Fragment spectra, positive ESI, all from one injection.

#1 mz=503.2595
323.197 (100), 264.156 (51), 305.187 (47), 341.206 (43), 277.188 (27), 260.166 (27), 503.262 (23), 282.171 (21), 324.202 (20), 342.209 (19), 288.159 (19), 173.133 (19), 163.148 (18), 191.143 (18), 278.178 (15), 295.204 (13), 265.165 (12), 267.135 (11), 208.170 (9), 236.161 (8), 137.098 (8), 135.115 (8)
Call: Losses from the precursor: C6H10O5 to 341.206, C6H12O6 to 323.197. Small ions: 163.148 C12H19+. RT = 1.3 min

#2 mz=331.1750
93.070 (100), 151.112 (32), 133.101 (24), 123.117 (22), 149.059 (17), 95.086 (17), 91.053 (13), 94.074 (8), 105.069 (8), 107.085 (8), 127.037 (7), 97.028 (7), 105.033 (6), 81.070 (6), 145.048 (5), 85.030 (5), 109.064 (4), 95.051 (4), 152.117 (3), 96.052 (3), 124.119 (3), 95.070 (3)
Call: Tentative composition C16H27O7+. Confidence 0.76. RT = 1.8 min.
Fragment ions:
  81.070 C6H9+
  93.070 C7H9+
  97.028 C5H5O2+
  105.033 C7H5O+
  105.069 C8H9+
  107.085 C8H11+
  123.117 C9H15+
  133.101 C10H13+
  149.059 C9H9O2+
  151.112 C10H15O+

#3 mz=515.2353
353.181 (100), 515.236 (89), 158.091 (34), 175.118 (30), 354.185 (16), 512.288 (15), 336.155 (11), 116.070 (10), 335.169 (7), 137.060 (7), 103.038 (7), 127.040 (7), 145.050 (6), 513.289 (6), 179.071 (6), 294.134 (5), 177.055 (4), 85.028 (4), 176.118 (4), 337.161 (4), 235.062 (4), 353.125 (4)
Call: Ion C22H35N4O10+, likely [M+H]+ of C22H34N4O10; structure open. Confidence 0.86. RT = 1.7 min.
Fragment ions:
  85.028 C4H5O2+
  103.038 C4H7O3+
  116.070 C5H10NO2+
  127.040 C6H7O3+
  137.060 C8H9O2+
  158.091 C6H12N3O2+
  175.118 C6H15N4O2+
  177.055 C10H9O3+
  179.071 C10H11O3+
  294.134 C15H20NO5+
  335.169 C15H27O8+
  336.155 C16H22N3O5+
  353.181 C16H25N4O5+
  515.236 precursor

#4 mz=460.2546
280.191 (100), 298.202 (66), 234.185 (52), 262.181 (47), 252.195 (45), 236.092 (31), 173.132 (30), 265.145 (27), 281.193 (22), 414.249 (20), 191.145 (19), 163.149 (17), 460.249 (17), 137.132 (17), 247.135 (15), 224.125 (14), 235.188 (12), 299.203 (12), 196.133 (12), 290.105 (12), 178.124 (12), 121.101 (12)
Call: Tentative composition C22H38NO9+. Confidence 0.89. RT = 1.5 min.
Fragment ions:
  121.101 C9H13+
  137.132 C10H17+
  163.149 C12H19+
  173.132 C13H17+
  196.133 C11H18NO2+
  234.185 C15H24NO+
  236.092 C12H14NO4+
  247.135 C18H17N+•
  252.195 C15H26NO2+
  262.181 C16H24NO2+
  280.191 C16H26NO3+
  298.202 C16H28NO4+
  414.249 C21H36NO7+ (loss of CH2O2)
  460.249 precursor

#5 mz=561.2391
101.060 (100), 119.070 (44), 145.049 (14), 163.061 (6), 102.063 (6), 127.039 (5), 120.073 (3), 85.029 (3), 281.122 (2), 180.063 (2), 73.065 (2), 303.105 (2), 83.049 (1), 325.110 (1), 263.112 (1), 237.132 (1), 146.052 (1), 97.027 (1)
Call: Small ions: 119.070 C5H11O3+, 101.060 C5H9O2+. RT = 0.6 min

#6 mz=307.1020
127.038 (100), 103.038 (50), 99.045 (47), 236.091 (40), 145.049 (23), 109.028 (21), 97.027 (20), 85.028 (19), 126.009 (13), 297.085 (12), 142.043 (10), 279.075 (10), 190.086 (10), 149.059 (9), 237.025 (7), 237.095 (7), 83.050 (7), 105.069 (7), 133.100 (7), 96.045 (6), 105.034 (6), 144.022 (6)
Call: Ion C12H19O9+, likely [M+H]+ of C12H18O9; structure open. Confidence 0.78. RT = 1.2 min.
Structure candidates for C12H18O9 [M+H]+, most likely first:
  CC(O)(CC(=O)O)CC(=O)OC(=O)CC(C)(O)CC(=O)O 0.10
  something else 0.90
Fragment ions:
  83.050 C5H7O+
  85.028 C4H5O2+
  97.027 C5H5O2+
  99.045 C5H7O2+
  103.038 C4H7O3+
  105.034 C7H5O+
  105.069 C8H9+
  109.028 C6H5O2+
  127.038 C6H7O3+
  133.100 C10H13+
  145.049 C6H9O4+
  149.059 C9H9O2+

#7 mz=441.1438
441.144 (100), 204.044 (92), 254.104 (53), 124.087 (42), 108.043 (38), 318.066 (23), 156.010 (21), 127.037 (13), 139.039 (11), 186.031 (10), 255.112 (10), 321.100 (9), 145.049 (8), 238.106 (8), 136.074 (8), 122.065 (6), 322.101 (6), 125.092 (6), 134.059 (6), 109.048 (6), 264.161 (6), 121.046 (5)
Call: [M+H]+ of C18H24N4O7S, probably Cc1cc(C)nc(NS(=O)(=O)c2ccc(NC3OC(CO)C(O)C(O)C3O)cc2)n1. Likely class: Benzene and substituted derivatives. Confidence 0.74. RT = 1.1 min.
Structure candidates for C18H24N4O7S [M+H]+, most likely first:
  Cc1cc(C)nc(NS(=O)(=O)c2ccc(NC3OC(CO)C(O)C(O)C3O)cc2)n1 0.74
  something else 0.26
Fragment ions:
  108.043 C6H6NO+
  124.087 C6H10N3+ from *Nc1nc(C)cc(C)n1
  127.037 C4H5N3O2+•
  134.059 C8H8NO+
  139.039 C7H7O3+
  145.049 C6H9O4+
  156.010 C4H4N4OS+•
  238.106 C12H16NO4+
  318.066 C15H14N2O4S+•
  441.144 precursor

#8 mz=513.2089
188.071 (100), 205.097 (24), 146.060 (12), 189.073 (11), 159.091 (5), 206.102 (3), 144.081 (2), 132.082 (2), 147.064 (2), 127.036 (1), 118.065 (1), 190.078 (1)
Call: Not annotated. RT = 1.0 min

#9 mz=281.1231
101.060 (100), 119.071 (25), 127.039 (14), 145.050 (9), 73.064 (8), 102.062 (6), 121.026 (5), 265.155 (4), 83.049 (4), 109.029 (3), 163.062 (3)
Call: Ion C11H21O8+, likely [M+H]+ of C11H20O8; structure open. Confidence 0.88. RT = 0.7 min.
Structure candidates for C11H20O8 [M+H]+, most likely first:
  COC(=O)CCCOC1OC(CO)C(O)C(O)C1O 0.13
  COC(=O)CC(C)OC1OC(CO)C(O)C(O)C1O 0.04
  something else 0.83
Fragment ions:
  73.064 C4H9O+
  101.060 C5H9O2+
  119.071 C5H11O3+
  127.039 C6H7O3+
  145.050 C6H9O4+

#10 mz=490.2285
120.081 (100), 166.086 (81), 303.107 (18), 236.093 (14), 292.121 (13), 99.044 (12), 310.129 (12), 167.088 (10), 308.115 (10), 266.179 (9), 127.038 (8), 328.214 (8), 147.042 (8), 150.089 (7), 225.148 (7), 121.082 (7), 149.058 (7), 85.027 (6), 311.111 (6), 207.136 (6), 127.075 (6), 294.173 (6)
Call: Tentative composition C22H36NO11+. This spectrum alone may not be enough to confirm it. Confidence 0.72. RT = 0.6 min.
Fragment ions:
  85.027 C4H5O2+
  99.044 C5H7O2+
  127.038 C6H7O3+
  127.075 C7H11O2+
  166.086 C9H12NO2+
  225.148 C13H21O3+
  303.107 C13H19O8+
  310.129 C15H20NO6+

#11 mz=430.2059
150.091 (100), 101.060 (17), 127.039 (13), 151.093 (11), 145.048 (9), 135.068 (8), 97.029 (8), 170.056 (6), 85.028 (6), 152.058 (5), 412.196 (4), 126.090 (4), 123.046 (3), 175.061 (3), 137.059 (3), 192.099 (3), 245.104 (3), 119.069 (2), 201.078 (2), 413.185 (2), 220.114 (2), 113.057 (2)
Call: Small ions: 170.056 C6H8N3O3+, 150.091 C9H12NO+, 127.039 C6H7O3+, 101.060 C5H9O2+, 85.028 C4H5O2+. RT = 0.8 min

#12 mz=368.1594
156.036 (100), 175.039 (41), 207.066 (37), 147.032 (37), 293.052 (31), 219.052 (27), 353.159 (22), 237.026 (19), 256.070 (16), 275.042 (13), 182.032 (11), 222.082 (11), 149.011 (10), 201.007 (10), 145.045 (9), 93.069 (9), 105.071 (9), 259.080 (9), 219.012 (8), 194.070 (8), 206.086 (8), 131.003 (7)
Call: Unknown. RT = 1.5 min

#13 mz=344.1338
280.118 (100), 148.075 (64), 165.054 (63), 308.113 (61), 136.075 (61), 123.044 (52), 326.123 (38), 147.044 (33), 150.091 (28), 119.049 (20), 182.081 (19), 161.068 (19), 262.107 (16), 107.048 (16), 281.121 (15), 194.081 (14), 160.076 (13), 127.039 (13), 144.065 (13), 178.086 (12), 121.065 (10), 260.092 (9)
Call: Likely N-Fructosyl tyrosine, O=C(O)C(Cc1ccc(O)cc1)NCC1(O)OC(CO)C(O)C1O or a close isomer (C15H21NO8, [M+H]+). Confidence 0.81. RT = 0.3 min.
Structure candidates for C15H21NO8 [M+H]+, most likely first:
  N-(1-deoxy-fructopyranos-1-yl)-tyrosine betaine, O=C(O)C(Cc1ccc(O)cc1)NCC1(O)OCC(O)C(O)C1O 0.16
  N-Fructosyl tyrosine, O=C(O)C(Cc1ccc(O)cc1)NCC1(O)OC(CO)C(O)C1O 0.16
  O=C(O)C(Cc1ccc(O)cc1)NCC(=O)C(O)C(O)C(O)CO 0.04
  something else 0.64
Fragment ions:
  107.048 C7H7O+
  119.049 C8H7O+
  121.065 C8H9O+
  123.044 C7H7O2+
  127.039 C6H7O3+
  136.075 C8H10NO+
  144.065 C6H10NO3+
  147.044 C9H7O2+
  148.075 C9H10NO+
  150.091 C9H12NO+
  160.076 C10H10NO+
  165.054 C9H9O3+
  178.086 C10H12NO2+
  182.081 C9H12NO3+
  194.081 C10H12NO3+
  260.092 C14H14NO4+ (loss of CH8O4)
  262.107 C14H16NO4+ (loss of CH6O4)
  280.118 C14H18NO5+ (loss of CH2O2 + H2O)
  308.113 C15H18NO6+ (loss of 2 H2O)
  326.123 C15H20NO7+ (loss of H2O)

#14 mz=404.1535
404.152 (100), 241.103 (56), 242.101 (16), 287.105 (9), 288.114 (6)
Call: Tentative composition C15H27NNaO10+. A better scan would help confirm this. RT = 0.8 min

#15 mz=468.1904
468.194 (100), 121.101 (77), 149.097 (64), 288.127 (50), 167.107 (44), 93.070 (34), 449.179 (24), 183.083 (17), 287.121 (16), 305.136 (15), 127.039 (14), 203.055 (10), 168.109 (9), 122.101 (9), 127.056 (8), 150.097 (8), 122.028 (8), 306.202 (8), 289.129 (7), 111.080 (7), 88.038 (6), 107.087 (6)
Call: Losses from the precursor: C6H12O6 to 288.127. Small ions: 127.039 C6H7O3+, 121.101 C9H13+, 111.080 C7H11O+, 93.070 C7H9+. RT = 2.0 min

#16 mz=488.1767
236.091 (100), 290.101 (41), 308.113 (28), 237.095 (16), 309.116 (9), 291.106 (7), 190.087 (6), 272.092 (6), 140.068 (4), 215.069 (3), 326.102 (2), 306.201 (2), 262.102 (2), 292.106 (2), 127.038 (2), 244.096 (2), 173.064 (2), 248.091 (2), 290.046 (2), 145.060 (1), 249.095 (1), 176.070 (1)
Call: Ion C21H30NO12+, likely [M+H]+ of C21H29NO12; structure open. Confidence 0.85. RT = 1.4 min.
Fragment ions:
  190.087 C11H12NO2+
  236.091 C12H14NO4+
  308.113 C15H18NO6+

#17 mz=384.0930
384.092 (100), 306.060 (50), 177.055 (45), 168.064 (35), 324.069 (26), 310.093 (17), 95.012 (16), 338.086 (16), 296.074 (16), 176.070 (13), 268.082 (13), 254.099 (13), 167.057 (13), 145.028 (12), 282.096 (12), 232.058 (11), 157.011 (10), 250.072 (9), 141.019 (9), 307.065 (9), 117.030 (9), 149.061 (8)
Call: Losses from the precursor: C2H2O3 to 310.093. Small ions: 95.012 C5H3O2+. RT = 1.3 min

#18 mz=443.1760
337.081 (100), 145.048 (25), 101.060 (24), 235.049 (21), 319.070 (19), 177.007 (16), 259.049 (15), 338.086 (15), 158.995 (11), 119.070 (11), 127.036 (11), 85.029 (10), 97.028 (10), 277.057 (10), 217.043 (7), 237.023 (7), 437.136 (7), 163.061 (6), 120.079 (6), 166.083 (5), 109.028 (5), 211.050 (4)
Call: Ion C17H31O13+, likely [M+H]+ of C17H30O13; structure open. Much of the strong signal is not assigned to this ion. RT = 0.7 min

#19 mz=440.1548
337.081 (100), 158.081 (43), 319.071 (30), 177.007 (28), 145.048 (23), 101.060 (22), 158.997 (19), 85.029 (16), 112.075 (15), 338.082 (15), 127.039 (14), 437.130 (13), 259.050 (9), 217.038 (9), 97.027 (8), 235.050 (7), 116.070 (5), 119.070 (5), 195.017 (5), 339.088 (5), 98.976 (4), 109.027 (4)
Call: Small ions: 158.081 C7H12NO3+, 127.039 C6H7O3+, 101.060 C5H9O2+. RT = 0.6 min

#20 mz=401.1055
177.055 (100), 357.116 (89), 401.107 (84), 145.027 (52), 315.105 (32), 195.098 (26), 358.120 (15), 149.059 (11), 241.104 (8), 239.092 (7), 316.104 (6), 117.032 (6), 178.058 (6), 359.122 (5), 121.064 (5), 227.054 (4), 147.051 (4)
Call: Losses from the precursor: CO2 to 357.116, C3H2O3 to 315.105. Small ions: 121.064 C8H9O+. RT = 1.6 min

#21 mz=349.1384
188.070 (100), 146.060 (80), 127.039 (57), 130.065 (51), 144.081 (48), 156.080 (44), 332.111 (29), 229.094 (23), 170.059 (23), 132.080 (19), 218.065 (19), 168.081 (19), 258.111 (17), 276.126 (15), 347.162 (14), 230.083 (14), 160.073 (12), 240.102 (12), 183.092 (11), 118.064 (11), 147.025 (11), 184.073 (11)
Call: Ion C17H21N2O6+, likely [M+H]+ of C17H20N2O6; structure open. Confidence 0.76. RT = 0.9 min.
Fragment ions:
  127.039 C6H7O3+
  130.065 C9H8N+
  132.080 C9H10N+
  144.081 C10H10N+
  146.060 C9H8NO+
  156.080 C11H10N+
  168.081 C12H10N+
  170.059 C11H8NO+
  183.092 C12H11N2+
  184.073 C9H12O4+•
  188.070 C11H10NO2+
  218.065 C8H12NO6+
  229.094 C10H15NO5+•
  240.102 C15H14NO2+
  332.111 C17H18NO6+ (loss of NH3)

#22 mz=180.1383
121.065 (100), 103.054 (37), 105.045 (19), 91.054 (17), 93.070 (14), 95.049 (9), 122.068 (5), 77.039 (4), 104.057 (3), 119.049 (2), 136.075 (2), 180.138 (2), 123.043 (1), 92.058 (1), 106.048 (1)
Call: [M]+ of C11H18NO, probably Candicine, C[N+](C)(C)CCc1ccc(O)cc1. Confidence 0.82. RT = 0.4 min.
Structure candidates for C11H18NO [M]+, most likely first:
  Candicine, C[N+](C)(C)CCc1ccc(O)cc1 0.82
  something else 0.18
Fragment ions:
  91.054 C7H7+ benzyl/tropylium
  93.070 C7H9+ (loss of C4H9NO)
  95.049 C6H7O+ from *c1ccc(O)cc1
  103.054 C8H7+ (loss of C3H11NO)
  121.065 C8H9O+ from *CCc1ccc(O)cc1
  180.138 precursor

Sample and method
Source given for the study: food metagenome
MS platform: maXis
Study design: Global FoodOmics survey of fruit and vegetable metabolomes from many different foods, extracted with ethanol and profiled by untargeted LC-MS/MS. Each food item is a separate sample, with blanks and a standard mix as controls.
Preparation in this study: Standard ethanol extraction; C18 reversed-phase UHPLC; Bruker maXis Impact QTOF, positive polarity data-dependent LC-MS/MS.
Material: polluted grapefruit outer skin, washed, unexposed to air
Extract: ethanol
Method: dilution 1x
Data set: GFOP - Food - Plate16 fruit/veg
